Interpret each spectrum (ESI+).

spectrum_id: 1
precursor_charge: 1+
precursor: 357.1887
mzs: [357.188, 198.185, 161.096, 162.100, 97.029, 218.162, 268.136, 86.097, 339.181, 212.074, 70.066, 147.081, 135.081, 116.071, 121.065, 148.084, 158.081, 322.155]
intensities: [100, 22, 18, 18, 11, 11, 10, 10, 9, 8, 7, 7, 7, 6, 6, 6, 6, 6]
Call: By mass alone: 158.081 C7H12NO3+, 135.081 C9H11O+, 121.065 C8H9O+, 116.071 C5H10NO2+, 97.029 C5H5O2+, 86.097 C5H12N+. No confident formula. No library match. RT = 9.0 min

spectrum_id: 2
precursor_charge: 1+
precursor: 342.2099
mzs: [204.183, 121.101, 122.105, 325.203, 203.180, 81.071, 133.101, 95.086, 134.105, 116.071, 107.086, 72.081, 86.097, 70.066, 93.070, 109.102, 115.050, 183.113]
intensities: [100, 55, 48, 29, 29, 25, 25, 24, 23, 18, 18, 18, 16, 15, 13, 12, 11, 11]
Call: By mass alone: 133.101 C10H13+, 121.101 C9H13+, 116.071 C5H10NO2+, 115.050 C4H7N2O2+, 109.102 C8H13+, 107.086 C8H11+, 95.086 C7H11+, 93.070 C7H9+, 86.097 C5H12N+. No confident formula. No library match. RT = 8.9 min

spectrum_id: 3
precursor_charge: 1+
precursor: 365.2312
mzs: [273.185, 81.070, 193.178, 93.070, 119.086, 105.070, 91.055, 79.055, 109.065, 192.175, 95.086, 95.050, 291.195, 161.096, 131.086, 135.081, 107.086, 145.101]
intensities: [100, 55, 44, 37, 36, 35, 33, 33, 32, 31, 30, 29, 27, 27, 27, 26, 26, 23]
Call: By mass alone: 145.101 C11H13+, 135.081 C9H11O+, 131.086 C10H11+, 119.086 C9H11+, 109.065 C7H9O+, 107.086 C8H11+, 105.070 C8H9+, 95.086 C7H11+, 95.050 C6H7O+, 93.070 C7H9+, 91.055 C7H7+. No confident formula. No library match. RT = 8.9 min

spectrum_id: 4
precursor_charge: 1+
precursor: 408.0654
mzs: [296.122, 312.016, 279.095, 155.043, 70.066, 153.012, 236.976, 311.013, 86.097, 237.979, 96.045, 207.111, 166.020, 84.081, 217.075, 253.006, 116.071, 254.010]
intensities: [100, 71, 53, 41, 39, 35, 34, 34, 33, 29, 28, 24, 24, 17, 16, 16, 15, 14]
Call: By mass alone: 116.071 C5H10NO2+, 96.045 C5H6NO+, 86.097 C5H12N+. No confident formula. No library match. RT = 8.8 min

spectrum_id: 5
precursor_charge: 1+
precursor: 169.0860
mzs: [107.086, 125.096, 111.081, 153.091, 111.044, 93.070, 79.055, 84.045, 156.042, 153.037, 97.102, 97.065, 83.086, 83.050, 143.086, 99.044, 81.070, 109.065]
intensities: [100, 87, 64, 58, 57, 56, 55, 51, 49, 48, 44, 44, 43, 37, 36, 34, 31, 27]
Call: Mass differences fit CO2 to 125.096, C2H4O2 to 109.065, C3H2O3 to 83.086. By mass alone: 153.091 C9H13O2+, 125.096 C8H13O+, 111.081 C7H11O+, 111.044 C6H7O2+, 109.065 C7H9O+, 107.086 C8H11+, 99.044 C5H7O2+, 97.102 C7H13+, 97.065 C6H9O+, 93.070 C7H9+, 83.086 C6H11+, 83.050 C5H7O+, 81.070 C6H9+. No confident formula. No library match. RT = 8.8 min

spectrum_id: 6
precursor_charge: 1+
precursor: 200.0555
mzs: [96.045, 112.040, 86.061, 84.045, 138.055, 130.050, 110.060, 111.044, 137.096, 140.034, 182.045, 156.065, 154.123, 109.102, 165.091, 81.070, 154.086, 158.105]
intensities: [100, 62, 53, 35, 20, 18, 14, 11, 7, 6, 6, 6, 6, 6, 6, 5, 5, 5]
ion: ["C5H6NO+", "C5H6NO2+", "C4H8NO+", "C4H6NO+", "C7H8NO2+", "C5H8NO3+", "C6H8NO+", "C6H7O2+", null, "C6H6NO3+", "C8H8NO4+", "C7H10NO3+", null, null, null, "C6H9+", null, null]
Call: Tentatively Clavulanic acid, O=C(O)C1C(=CCO)OC2CC(=O)N21 or a related isomer (C8H9NO5, [M+H]+). RT = 9.0 min.
Chance of each structure for C8H9NO5 [M+H]+: Clavulanic acid, O=C(O)C1C(=CCO)OC2CC(=O)N21 (45%) | 2-(prop-2-ynoylamino)pentanedioic acid, C#CC(=O)NC(CCC(=O)O)C(=O)O (25%) | other (30%)

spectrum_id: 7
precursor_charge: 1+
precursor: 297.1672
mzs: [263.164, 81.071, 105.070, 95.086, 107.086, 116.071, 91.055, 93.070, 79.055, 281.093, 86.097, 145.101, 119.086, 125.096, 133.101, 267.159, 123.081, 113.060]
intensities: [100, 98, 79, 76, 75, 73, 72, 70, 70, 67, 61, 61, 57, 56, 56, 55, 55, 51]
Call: By mass alone: 145.101 C11H13+, 133.101 C10H13+, 125.096 C8H13O+, 119.086 C9H11+, 116.071 C5H10NO2+, 113.060 C6H9O2+, 107.086 C8H11+, 105.070 C8H9+, 95.086 C7H11+, 93.070 C7H9+, 91.055 C7H7+, 86.097 C5H12N+. No confident formula. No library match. RT = 9.0 min

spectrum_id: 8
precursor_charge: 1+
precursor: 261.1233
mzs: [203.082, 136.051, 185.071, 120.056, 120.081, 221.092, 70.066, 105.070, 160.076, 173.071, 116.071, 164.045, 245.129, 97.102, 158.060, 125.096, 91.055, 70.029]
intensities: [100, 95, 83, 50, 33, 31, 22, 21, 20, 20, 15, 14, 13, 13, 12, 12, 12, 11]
ion: ["C11H11N2O2+", null, "C11H9N2O+", null, "C8H10N+", "C11H13N2O3+", "C4H8N+", "C8H9+", "C10H10NO+", "C10H9N2O+", "C5H10NO2+", null, null, "C7H13+", "C10H8NO+", "C8H13O+", "C7H7+", "C3H4NO+"]
Call: Likely formula C14H16N2O3 ([M+H]+, ion C14H17N2O3+). RT = 8.8 min.
Chance of each structure for C14H16N2O3 [M+H]+: CC(=O)CC(=O)NCCc1c[nH]c2ccc(O)cc12 (in silico) (7%) | N-acetyl-N-[2-(5-hydroxy-1H-indol-3-yl)ethyl]acetamide, CC(=O)N(CCc1c[nH]c2ccc(O)cc12)C(C)=O (7%) | prop-2-enyl N-[2-(5-hydroxy-1H-indol-3-yl)ethyl]carbamate, C=CCOC(=O)NCCc1c[nH]c2ccc(O)cc12 (5%) | other (81%)

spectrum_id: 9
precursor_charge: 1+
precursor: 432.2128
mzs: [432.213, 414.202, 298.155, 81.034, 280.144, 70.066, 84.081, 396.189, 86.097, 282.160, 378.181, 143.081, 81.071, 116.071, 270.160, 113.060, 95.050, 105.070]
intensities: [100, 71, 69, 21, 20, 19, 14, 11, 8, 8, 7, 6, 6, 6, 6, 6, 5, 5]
ion: ["precursor", "C22H28N3O5+", "C17H20N3O2+", "C5H5O+", "C17H18N3O+", "C4H8N+", "C5H10N+", null, "C5H12N+", "C17H20N3O+", "C22H24N3O3+", "C6H11N2O2+", "C6H9+", "C5H10NO2+", "C16H20N3O+", "C6H9O2+", "C6H7O+", "C8H9+"]
Call: Likely formula C22H29N3O6 ([M+H]+, ion C22H30N3O6+). RT = 9.1 min

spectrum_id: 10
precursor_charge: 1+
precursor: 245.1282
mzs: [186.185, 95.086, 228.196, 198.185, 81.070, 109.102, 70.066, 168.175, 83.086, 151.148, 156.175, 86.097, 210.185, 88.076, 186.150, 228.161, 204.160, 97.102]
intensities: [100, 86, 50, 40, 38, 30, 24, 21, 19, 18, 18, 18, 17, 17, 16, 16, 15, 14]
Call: By mass alone: 109.102 C8H13+, 97.102 C7H13+, 95.086 C7H11+, 88.076 C4H10NO+, 86.097 C5H12N+, 83.086 C6H11+. No confident formula. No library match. RT = 9.0 min

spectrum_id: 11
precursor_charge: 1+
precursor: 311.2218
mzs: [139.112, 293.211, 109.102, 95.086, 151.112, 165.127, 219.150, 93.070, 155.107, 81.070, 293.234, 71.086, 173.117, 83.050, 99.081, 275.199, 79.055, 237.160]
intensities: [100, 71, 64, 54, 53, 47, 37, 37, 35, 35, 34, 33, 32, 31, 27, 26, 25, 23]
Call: Mass differences fit H2O to 293.211. By mass alone: 173.117 C9H17O3+, 165.127 C11H17O+, 155.107 C9H15O2+, 151.112 C10H15O+, 139.112 C9H15O+, 109.102 C8H13+, 99.081 C6H11O+, 95.086 C7H11+, 93.070 C7H9+, 83.050 C5H7O+, 81.070 C6H9+. No confident formula. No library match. RT = 8.8 min

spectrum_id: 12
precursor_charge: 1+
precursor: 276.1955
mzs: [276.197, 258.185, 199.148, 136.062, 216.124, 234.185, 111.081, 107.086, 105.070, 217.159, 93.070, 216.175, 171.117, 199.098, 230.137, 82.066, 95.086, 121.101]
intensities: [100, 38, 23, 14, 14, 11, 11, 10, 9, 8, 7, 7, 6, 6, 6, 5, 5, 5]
ion: ["precursor", "C17H24NO+", "C15H19+", null, null, "C15H24NO+", "C7H11O+", "C8H11+", "C8H9+", "C15H21O+", "C7H9+", "C15H22N+", "C13H15+", null, null, "C5H8N+", "C7H11+", "C9H13+"]
Call: Best ion formula, uncertain: C17H26NO2+. RT = 8.9 min.
Chance of each structure for C17H25NO2 [M+H]+: CC(=O)N1CC23C=CC(CC2CC12CCCCCC2)O3 (13%) | other (87%)

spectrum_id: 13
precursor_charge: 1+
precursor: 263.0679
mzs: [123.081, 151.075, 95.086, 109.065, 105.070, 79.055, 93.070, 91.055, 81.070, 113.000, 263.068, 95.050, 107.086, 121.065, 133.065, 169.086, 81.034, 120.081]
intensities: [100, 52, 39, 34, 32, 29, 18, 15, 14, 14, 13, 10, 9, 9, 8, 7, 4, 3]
ion: ["C8H11O+", "C9H11O2+", "C7H11+", "C7H9O+", "C8H9+", "C6H7+", "C7H9+", "C7H7+", "C6H9+", "CH6O4P+", "precursor", "C6H7O+", "C8H11+", "C8H9O+", "C9H9O+", "C9H13O3+", "C5H5O+", null]
Call: Best ion formula, uncertain: C10H16O6P+. RT = 9.1 min.
Chance of each structure for C10H15O6P [M+H]+: COP1(=O)OCC2COC(=O)C2=C(C(C)C)O1 (13%) | CCCC1=C2C(=O)OCC2COP(=O)(OC)O1 (3%) | other (84%)

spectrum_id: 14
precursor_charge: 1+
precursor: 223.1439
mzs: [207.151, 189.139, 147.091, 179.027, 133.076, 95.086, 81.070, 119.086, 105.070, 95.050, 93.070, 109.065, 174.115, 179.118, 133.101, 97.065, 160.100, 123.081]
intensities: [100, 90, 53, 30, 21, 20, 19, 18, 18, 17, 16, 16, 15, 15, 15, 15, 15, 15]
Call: By mass alone: 147.091 C9H11N2+, 133.101 C10H13+, 133.076 C8H9N2+, 123.081 C8H11O+, 119.086 C9H11+, 109.065 C7H9O+, 105.070 C8H9+, 97.065 C6H9O+, 95.086 C7H11+, 95.050 C6H7O+, 93.070 C7H9+, 81.070 C6H9+. No confident formula. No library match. RT = 8.7 min

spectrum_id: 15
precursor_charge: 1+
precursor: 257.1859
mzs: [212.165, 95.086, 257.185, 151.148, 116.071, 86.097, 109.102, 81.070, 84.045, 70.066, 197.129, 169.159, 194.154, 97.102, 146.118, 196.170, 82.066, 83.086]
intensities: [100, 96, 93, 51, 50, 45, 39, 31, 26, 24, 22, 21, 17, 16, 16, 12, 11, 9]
ion: ["C12H22NO2+", "C7H11+", "precursor", "C11H19+", "C5H10NO2+", "C5H12N+", "C8H13+", "C6H9+", "C4H6NO+", "C4H8N+", "C10H17N2O2+", "C11H21O+", "C12H20NO+", "C7H13+", "C7H16NO2+", "C12H22NO+", "C5H8N+", "C6H11+"]
Call: Best ion formula, uncertain: C13H25N2O3+. RT = 8.9 min

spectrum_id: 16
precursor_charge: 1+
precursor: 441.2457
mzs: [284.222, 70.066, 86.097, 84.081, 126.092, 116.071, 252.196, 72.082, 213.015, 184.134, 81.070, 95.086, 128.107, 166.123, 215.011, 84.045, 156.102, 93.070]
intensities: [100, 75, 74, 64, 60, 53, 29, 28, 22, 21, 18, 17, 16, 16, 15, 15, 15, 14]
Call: By mass alone: 166.123 C10H16NO+, 156.102 C8H14NO2+, 128.107 C7H14NO+, 126.092 C7H12NO+, 116.071 C5H10NO2+, 93.070 C7H9+. No confident formula. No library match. RT = 9.1 min

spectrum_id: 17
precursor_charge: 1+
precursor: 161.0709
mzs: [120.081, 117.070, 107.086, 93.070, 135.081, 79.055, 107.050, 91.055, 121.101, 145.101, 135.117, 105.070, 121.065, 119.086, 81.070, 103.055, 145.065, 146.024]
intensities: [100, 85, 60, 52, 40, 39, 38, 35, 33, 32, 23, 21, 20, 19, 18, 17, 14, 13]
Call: Best ion formula, uncertain: C9H9N2O+. Some main peaks are unassigned, so the spectrum may be mixed. RT = 8.8 min

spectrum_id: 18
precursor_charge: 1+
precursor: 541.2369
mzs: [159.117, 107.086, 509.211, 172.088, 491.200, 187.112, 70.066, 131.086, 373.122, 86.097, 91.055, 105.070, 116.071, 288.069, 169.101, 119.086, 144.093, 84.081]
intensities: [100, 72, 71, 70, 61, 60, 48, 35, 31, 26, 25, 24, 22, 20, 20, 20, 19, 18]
ion: ["C12H15+", "C8H11+", "C28H33N2O5S+", "C12H12O+•", "C28H31N2O4S+", "C13H15O+", "C4H8N+", "C10H11+", "C19H21N2O4S+", "C5H12N+", "C7H7+", "C8H9+", "C5H10NO2+", "C15H14NO3S+", "C13H13+", "C9H11+", "C11H12+•", "C5H10N+"]
Call: Best ion formula, uncertain: C29H37N2O6S+. RT = 9.1 min

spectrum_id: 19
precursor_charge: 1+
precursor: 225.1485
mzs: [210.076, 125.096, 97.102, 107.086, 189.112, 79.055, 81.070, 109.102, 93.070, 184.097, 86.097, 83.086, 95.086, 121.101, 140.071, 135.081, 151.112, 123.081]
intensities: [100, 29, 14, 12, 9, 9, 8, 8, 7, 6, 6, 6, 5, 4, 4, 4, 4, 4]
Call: Best ion formula, uncertain: C13H21O3+. Some main peaks are unassigned, so the spectrum may be mixed. RT = 8.9 min

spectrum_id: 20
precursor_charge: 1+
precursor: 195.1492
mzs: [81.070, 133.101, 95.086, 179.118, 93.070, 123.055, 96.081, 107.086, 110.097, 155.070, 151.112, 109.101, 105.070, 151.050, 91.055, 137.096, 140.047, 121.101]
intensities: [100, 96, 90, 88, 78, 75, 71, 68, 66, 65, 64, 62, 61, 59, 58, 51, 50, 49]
ion: ["C6H9+", "C10H13+", "C7H11+", "C10H15N2O+", "C7H9+", "C6H7N2O+", "C6H10N+", "C8H11+", "C7H12N+", null, "C10H15O+", "C8H13+", "C8H9+", null, "C7H7+", "C9H13O+", null, "C9H13+"]
Call: Ion formula C11H19N2O+; adduct and structure open. Class: Diazines. This scan alone may not settle the call. RT = 9.0 min

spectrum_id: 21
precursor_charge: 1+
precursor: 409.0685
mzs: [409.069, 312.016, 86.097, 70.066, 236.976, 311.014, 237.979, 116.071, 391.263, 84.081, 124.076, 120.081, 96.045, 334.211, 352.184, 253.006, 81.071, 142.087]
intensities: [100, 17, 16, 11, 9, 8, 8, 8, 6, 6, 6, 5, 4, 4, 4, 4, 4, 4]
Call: By mass alone: 142.087 C7H12NO2+, 124.076 C7H10NO+, 120.081 C8H10N+, 116.071 C5H10NO2+, 96.045 C5H6NO+. No confident formula. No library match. RT = 8.9 min

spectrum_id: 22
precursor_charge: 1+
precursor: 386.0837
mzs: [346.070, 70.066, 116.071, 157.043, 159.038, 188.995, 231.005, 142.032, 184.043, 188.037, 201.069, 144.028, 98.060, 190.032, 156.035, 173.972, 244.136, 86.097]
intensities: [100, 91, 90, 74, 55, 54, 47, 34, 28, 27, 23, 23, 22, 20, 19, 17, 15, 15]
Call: By mass alone: 116.071 C5H10NO2+, 98.060 C5H8NO+, 86.097 C5H12N+. No confident formula. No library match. RT = 8.8 min

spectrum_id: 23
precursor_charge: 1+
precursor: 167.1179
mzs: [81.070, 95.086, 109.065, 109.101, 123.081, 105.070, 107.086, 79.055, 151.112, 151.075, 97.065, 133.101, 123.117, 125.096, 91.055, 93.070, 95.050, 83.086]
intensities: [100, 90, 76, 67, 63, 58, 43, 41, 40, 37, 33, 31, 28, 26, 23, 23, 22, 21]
ion: ["C6H9+", "C7H11+", "C7H9O+", "C8H13+", "C8H11O+", "C8H9+", "C8H11+", "C6H7+", null, null, "C6H9O+", null, null, "C8H13O+", "C7H7+", "C7H9+", "C6H7O+", "C6H11+"]
Call: Best ion formula, uncertain: C9H15N2O+. RT = 8.8 min

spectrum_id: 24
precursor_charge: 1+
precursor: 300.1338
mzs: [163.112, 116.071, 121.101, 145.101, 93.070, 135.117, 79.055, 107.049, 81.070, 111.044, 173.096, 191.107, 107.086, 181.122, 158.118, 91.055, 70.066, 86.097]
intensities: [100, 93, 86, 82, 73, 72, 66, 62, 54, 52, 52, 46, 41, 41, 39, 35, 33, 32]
ion: ["C11H15O+", "C5H10NO2+", "C9H13+", "C11H13+", "C7H9+", "C10H15+", "C6H7+", "C7H7O+", "C6H9+", "C6H7O2+", "C12H13O+", "C12H15O2+", "C8H11+", null, null, "C7H7+", "C4H8N+", "C5H12N+"]
Call: Best ion formula, uncertain: C16H18N3O3+. The call may need more than this one scan. RT = 8.8 min

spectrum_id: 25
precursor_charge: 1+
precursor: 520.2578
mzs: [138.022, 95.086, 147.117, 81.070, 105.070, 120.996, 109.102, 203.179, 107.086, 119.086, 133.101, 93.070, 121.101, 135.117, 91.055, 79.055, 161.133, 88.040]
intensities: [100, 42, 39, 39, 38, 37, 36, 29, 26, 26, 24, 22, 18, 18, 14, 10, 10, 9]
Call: By mass alone: 161.133 C12H17+, 147.117 C11H15+, 135.117 C10H15+, 133.101 C10H13+, 121.101 C9H13+, 119.086 C9H11+, 109.102 C8H13+, 107.086 C8H11+, 105.070 C8H9+, 95.086 C7H11+, 93.070 C7H9+, 91.055 C7H7+, 88.040 C3H6NO2+. Formula candidates: C24H42NO9S+ (score 0.30, explains 91%). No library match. RT = 8.8 min

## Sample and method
Species: Streptomyces clavuligerus
Genotype: wild type
Strain: ATCC 27064
Project: Streptomyces clavuligerus Lab
Tags: Specialized metabolites
